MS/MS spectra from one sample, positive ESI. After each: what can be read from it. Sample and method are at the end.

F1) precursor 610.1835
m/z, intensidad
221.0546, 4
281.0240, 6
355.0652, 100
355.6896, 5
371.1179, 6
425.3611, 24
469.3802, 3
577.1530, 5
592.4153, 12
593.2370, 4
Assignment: Likely siloxane background ion. A better scan would help confirm this. tR 20.3 min.

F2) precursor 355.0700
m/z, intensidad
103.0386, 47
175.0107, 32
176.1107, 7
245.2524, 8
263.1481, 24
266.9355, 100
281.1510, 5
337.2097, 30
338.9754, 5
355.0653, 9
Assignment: Likely siloxane background ion. A better scan would help confirm this. tR 20.4 min.

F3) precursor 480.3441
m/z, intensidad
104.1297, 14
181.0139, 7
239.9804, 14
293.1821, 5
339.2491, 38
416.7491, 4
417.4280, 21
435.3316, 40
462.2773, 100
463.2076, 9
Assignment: The ion is C24H51NO6P+. A better scan would help confirm this. Much of the strong signal is not assigned to this ion. tR 20.5 min.

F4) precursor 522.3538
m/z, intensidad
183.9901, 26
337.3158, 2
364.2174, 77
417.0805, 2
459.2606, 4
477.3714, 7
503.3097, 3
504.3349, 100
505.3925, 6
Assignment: The ion is C26H53NO7P+. A better scan would help confirm this. Much of the strong signal is not assigned to this ion. tR 20.6 min.

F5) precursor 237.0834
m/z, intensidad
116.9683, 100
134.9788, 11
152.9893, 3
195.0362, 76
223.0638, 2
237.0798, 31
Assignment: Probably not a sample metabolite as such: calcium adduct ion, CaC8H21O3S+. tR 20.7 min.

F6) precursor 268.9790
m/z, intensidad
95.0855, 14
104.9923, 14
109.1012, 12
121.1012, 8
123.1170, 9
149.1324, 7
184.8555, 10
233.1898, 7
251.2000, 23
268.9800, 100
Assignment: No annotation. tR 20.8 min.

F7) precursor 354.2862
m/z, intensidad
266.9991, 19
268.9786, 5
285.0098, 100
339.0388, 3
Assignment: Likely siloxane background ion. tR 20.8 min.

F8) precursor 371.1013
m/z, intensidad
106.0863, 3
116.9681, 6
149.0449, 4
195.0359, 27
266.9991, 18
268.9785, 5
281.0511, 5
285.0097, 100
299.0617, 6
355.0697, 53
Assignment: Likely siloxane background ion. tR 20.9 min.

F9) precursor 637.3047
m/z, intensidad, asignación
337.0237, 8, C11H15O8P2+
393.0866, 17, C15H23O8P2+
469.1175, 5, C21H27O8P2+
525.1797, 43, C25H35O8P2+
581.2425, 100, C29H43O8P2+ loss of C4H8
637.3051, 11, C33H51O8P2+ (precursor)
Assignment: Tentatively CC(C)(C)c1ccc(OP2(=O)OCC3(CO2)COP(=O)(Oc2ccc(C(C)(C)C)cc2C(C)(C)C)OC3)c(C(C)(C)C)c1 (C33H50O8P2, [M+H]+). A better scan would help confirm this. tR 21.3 min.
Structure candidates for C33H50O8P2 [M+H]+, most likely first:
CC(C)(C)c1ccc(OP2(=O)OCC3(CO2)COP(=O)(Oc2ccc(C(C)(C)C)cc2C(C)(C)C)OC3)c(C(C)(C)C)c1, p=0.60
not listed, p=0.40

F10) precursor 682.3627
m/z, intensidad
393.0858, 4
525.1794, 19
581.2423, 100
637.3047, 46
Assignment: Tentative formulas, best first: C44H48N3O4+, score 0.13. Neutral losses: C2H7N to 637.3047. tR 21.3 min.

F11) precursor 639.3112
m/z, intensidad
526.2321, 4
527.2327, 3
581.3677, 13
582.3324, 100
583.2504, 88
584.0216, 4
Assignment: Ion formula probably C33H51O8P2+. The selected precursor is its M+2 isotope peak. tR 21.3 min.

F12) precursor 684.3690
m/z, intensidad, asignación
340.9813, 2, 
355.0887, 4, 
429.0753, 21, 
638.3610, 25, 
639.3489, 100, C28H57NaO12P+ loss of CH3NO
640.3163, 3, 
Assignment: Ion formula probably C29H60NNaO13P+. tR 21.3 min.

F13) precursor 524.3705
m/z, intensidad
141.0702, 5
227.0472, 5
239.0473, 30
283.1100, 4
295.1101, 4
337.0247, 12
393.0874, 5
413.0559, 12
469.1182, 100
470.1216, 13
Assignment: The ion is C26H55NO7P+. Much of the strong signal is not assigned to this ion. tR 21.6 min.

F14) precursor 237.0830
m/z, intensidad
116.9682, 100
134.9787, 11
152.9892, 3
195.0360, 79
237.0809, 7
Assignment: Probably not a sample metabolite as such: calcium adduct ion, CaC8H21O3S+. tR 22.0 min.

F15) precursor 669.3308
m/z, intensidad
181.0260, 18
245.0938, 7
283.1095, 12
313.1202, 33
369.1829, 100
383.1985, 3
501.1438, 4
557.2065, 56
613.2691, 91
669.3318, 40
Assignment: Tentative formulas, best first: C34H55O9P2+, score 0.19; C41H46N2NaO5+, score 0.12. Neutral losses: C4H8 to 613.2691. tR 22.1 min.

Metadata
Sample origin: Mus musculus
Instrument: LTQ Orbitrap Velos Pro
Study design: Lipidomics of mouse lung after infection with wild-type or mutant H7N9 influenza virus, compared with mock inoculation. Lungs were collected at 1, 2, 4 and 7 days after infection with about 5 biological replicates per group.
Sample: method: lipidomics LC-MS/MS positive mode, LTQ Orbitrap Velos Pro; time: 4 days; material: lung
Study: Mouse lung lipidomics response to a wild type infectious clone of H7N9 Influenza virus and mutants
